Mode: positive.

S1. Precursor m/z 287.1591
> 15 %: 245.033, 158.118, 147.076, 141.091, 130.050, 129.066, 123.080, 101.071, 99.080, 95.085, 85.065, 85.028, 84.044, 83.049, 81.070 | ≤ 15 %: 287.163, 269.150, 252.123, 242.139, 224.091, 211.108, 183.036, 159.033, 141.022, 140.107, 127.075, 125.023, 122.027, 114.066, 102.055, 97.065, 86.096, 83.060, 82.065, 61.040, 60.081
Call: Ion C13H23N2O5+, likely [M+H]+ of C13H22N2O5; structure open. Likely class: Carboxylic acids and derivatives. Confidence 0.79. Eluted at 1.0 min.
Peak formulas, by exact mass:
  60.081 C3H10N+
  81.070 C6H9+
  82.065 C5H8N+
  83.049 C5H7O+
  83.060 C4H7N2+
  84.044 C4H6NO+
  85.028 C4H5O2+
  85.065 C5H9O+
  86.096 C5H12N+
  95.085 C7H11+
  97.065 C6H9O+
  99.080 C6H11O+
  101.071 C4H9N2O+
  102.055 C4H8NO2+
  123.080 C8H11O+
  125.023 C6H5O3+
  127.075 C7H11O2+
  129.066 C5H9N2O2+
  130.050 C5H8NO3+
  140.107 C8H14NO+
  141.091 C8H13O2+
  147.076 C5H11N2O3+
  158.118 C8H16NO2+
  211.108 C10H15N2O3+
  224.091 C11H14NO4+
  242.139 C12H20NO4+
  252.123 C13H18NO4+
  269.150 C13H21N2O4+
  287.163 precursor

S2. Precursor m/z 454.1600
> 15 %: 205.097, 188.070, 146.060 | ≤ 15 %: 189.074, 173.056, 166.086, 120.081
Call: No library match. Ranked ion formulas (unconfirmed): C23H24N3O7+ 0.72. The first would be C23H23N3O7 as [M+H]+. Assuming C23H24N3O7+: peaks explained: 205.097 C11H13N2O2+, 188.070 C11H10NO2+, 173.056 C6H9N2O4+, 166.086 C9H12NO2+, 146.060 C9H8NO+, 120.081 C8H10N+. Eluted at 1.0 min.

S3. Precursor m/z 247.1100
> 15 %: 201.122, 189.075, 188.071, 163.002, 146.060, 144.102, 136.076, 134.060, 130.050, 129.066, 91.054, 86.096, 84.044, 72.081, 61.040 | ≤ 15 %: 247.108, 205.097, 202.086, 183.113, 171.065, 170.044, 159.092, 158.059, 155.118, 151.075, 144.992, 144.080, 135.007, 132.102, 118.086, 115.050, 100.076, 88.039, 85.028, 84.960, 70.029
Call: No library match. No confident formula. Fragments with one fitting formula: 155.118 C8H15N2O+, 144.102 C7H14NO2+, 132.102 C6H14NO2+, 130.050 C5H8NO3+, 129.066 C5H9N2O2+, 115.050 C4H7N2O2+, 91.054 C7H7+, 88.039 C3H6NO2+, 86.096 C5H12N+, 84.044 C4H6NO+, 72.081 C4H10N+. Often a marker: 91.054 (benzyl or tropylium), 86.096 (leucine or isoleucine immonium), 84.044 (glutamate or glutamine fragment); isomers are possible. Eluted at 1.0 min.

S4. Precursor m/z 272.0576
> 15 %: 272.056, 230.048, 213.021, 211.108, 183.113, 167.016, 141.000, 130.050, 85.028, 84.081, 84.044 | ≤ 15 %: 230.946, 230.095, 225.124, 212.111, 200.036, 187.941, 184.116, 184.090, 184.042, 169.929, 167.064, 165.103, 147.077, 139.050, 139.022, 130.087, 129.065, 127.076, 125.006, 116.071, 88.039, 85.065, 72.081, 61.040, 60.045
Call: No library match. Ranked ion formulas (unconfirmed): C11H14NO5S+ 0.25. Neutral losses: C2H2O to 230.048. Fragments with one fitting formula: 130.050 C5H8NO3+, 88.039 C3H6NO2+, 85.065 C5H9O+, 85.028 C4H5O2+, 84.081 C5H10N+, 84.044 C4H6NO+, 60.045 C2H6NO+. Often a marker: 84.081 (lysine or pipecolate immonium), 84.044 (glutamate or glutamine fragment); isomers are possible. Eluted at 1.0 min.

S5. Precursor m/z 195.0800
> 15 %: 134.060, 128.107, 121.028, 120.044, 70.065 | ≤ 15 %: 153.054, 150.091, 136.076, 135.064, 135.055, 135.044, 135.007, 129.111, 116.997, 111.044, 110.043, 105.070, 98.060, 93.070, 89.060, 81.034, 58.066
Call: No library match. No confident formula. Fragments with one fitting formula: 70.065 C4H8N+. Often a marker: 70.065 (proline immonium); isomers are possible. Eluted at 1.0 min.

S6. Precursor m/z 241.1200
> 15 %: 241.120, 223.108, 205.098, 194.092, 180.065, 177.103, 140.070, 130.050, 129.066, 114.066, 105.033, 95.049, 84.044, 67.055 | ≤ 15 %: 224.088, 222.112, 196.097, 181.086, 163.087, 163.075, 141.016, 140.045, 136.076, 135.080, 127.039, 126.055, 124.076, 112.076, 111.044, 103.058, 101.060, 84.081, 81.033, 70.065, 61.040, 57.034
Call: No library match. No confident formula. Fragments with one fitting formula: 136.076 C8H10NO+, 135.080 C9H11O+, 130.050 C5H8NO3+, 129.066 C5H9N2O2+, 126.055 C6H8NO2+, 124.076 C7H10NO+, 112.076 C6H10NO+, 111.044 C6H7O2+, 101.060 C5H9O2+, 95.049 C6H7O+, 84.081 C5H10N+, 84.044 C4H6NO+, 81.033 C5H5O+, 70.065 C4H8N+, 67.055 C5H7+, 57.034 C3H5O+. Often a marker: 84.044 (glutamate or glutamine fragment); isomers are possible. Eluted at 1.0 min.

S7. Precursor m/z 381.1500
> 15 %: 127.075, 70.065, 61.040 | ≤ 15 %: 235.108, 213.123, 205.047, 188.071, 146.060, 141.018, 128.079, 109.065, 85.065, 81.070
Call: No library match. Ranked ion formulas (unconfirmed): C14H25N2O10+ 0.81. The first would be C14H24N2O10 as [M+H]+. Assuming C14H25N2O10+: main product ions: 213.123 C10H17N2O3+, 188.071 C11H10NO2+, 127.075 C7H11O2+, 109.065 C7H9O+, 85.065 C5H9O+, 81.070 C6H9+, 70.065 C4H8N+. Eluted at 1.0 min.

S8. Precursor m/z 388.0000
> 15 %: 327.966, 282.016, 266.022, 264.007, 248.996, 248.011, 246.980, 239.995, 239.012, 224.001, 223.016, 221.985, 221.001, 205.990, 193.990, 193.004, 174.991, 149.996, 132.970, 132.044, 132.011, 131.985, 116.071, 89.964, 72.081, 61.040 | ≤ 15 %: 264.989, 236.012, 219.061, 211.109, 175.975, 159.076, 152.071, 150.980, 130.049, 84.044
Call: Reads as iron adduct ion (FeC18H10N3O4+). Confidence 0.78. Eluted at 1.0 min.

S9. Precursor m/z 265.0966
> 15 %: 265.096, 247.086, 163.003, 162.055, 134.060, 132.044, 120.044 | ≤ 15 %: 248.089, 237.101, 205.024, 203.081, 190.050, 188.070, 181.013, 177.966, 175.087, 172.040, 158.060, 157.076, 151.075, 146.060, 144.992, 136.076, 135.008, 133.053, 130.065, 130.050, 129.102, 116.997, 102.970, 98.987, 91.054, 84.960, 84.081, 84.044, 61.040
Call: Ion C16H13N2O2+, likely [M+H]+ of C16H12N2O2; structure open. Confidence 0.81. Eluted at 1.1 min.
Possible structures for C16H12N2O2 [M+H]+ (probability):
  2-(3-oxo-1,2-dihydroindol-2-yl)-1,2-dihydroindol-3-one, O=C1c2ccccc2NC1C1Nc2ccccc2C1=O: 0.29
  3-(2-oxo-1,3-dihydroindol-3-yl)-1,3-dihydroindol-2-one, O=C1Nc2ccccc2C1C1C(=O)Nc2ccccc21: 0.05
  1-(3-oxo-1,2-dihydroindol-2-yl)-2H-indol-3-one, O=C1CN(C2Nc3ccccc3C2=O)c2ccccc21: 0.04
  other: 0.62
Peak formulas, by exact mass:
  120.044 C7H6NO+
  132.044 C8H6NO+
  134.060 C8H8NO+
  162.055 C9H8NO2+
  172.040 C10H6NO2+
  188.070 C11H10NO2+
  247.086 C16H11N2O+
  265.096 precursor

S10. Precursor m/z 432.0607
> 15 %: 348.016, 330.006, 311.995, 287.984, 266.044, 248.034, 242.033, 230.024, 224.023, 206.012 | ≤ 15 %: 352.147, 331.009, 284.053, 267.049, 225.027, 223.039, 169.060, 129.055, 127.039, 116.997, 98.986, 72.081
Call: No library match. No confident formula. Fragments with one fitting formula: 129.055 C6H9O3+, 127.039 C6H7O3+. Eluted at 1.1 min.

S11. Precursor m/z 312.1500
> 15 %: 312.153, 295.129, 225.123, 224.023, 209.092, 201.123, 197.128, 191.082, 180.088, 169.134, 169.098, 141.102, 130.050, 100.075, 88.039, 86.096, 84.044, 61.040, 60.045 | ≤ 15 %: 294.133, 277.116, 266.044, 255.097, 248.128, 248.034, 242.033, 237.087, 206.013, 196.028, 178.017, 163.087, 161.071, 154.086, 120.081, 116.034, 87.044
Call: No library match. No confident formula. Fragments with one fitting formula: 169.134 C9H17N2O+, 120.081 C8H10N+, 100.075 C5H10NO+, 88.039 C3H6NO2+, 87.044 C4H7O2+, 86.096 C5H12N+, 84.044 C4H6NO+, 60.045 C2H6NO+. Often a marker: 86.096 (leucine or isoleucine immonium), 84.044 (glutamate or glutamine fragment); isomers are possible. Eluted at 1.1 min.

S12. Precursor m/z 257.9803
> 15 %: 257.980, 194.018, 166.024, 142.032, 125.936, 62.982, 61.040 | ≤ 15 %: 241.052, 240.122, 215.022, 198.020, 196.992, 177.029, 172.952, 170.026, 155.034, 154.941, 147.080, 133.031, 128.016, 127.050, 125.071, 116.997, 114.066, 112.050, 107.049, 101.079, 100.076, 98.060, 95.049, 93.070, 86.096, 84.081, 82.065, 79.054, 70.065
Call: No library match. No confident formula. Fragments with one fitting formula: 166.024 C6H4N3O3+. Eluted at 1.1 min.

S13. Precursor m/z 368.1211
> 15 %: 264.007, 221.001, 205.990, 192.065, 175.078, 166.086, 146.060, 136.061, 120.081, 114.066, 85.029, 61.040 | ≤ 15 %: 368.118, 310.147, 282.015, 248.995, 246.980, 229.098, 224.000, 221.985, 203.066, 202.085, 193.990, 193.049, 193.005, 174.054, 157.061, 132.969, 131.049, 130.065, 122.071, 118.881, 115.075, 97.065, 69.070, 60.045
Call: Ion C14H23KN3O6+, likely [M+K]+ of C14H23N3O6; structure open. Another ion of the same compound would help confirm this. Confidence 0.85. Eluted at 1.1 min.
Peak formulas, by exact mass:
  60.045 C2H6NO+
  69.070 C5H9+
  85.029 C4H5O2+
  97.065 C6H9O+
  114.066 C4H8N3O+
  115.075 C6H11O2+
  120.081 C8H10N+
  122.071 C6H8N3+
  130.065 C9H8N+
  131.049 C9H7O+
  146.060 C9H8NO+
  157.061 C6H9N2O3+
  166.086 C9H12NO2+
  174.054 C10H8NO2+
  192.065 C10H10NO3+
  193.005 C11H6KO+
  193.049 C10H9O4+
  202.085 C7H17KNO3+
  203.066 C7H11N2O5+
  229.098 C13H13N2O2+
  368.118 precursor

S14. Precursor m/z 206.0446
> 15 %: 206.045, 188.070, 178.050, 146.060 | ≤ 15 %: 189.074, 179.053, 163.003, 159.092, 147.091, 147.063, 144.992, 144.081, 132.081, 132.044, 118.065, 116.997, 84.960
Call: [M+H]+ of C10H7NO4, probably xanthurenic acid, O=C(O)c1cc(O)c2cccc(O)c2n1. Likely class: Quinolines and derivatives. Confidence 0.75. Eluted at 1.1 min.
Possible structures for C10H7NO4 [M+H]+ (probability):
  xanthurenic acid, O=C(O)c1cc(O)c2cccc(O)c2n1: 0.75
  other: 0.25
Peak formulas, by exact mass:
  118.065 C8H8N+
  132.044 C8H6NO+
  178.050 C9H8NO3+
  206.045 precursor

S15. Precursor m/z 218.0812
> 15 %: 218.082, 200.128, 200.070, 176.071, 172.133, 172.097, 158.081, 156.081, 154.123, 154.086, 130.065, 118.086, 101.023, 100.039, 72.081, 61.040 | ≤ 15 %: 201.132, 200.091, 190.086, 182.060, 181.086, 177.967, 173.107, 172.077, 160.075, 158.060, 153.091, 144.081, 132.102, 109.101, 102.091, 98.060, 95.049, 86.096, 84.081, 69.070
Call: Best ion formula, uncertain: C12H12NO3+. The call may need more than this one scan. Eluted at 1.1 min.

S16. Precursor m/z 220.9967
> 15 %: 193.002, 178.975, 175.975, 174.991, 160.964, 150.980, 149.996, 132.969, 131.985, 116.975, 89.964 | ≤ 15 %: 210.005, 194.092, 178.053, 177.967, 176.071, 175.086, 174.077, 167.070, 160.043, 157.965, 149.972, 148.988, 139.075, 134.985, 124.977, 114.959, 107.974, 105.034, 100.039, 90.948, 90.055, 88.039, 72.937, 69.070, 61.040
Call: Reads as inorganic or metal-containing ion. Confidence 0.80. Eluted at 1.1 min.

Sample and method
Sample origin: Homo sapiens
MS platform: Q Exactive
Preparation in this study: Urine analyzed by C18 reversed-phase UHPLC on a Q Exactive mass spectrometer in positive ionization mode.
Run details: method: C18 RP-UHPLC positive mode, Q Exactive; clinical group: healthy; material: urine
Title: SEED Grants - - Urine
Keywords: GNPS, Urine, SEED Grants, Metabolomics
Repository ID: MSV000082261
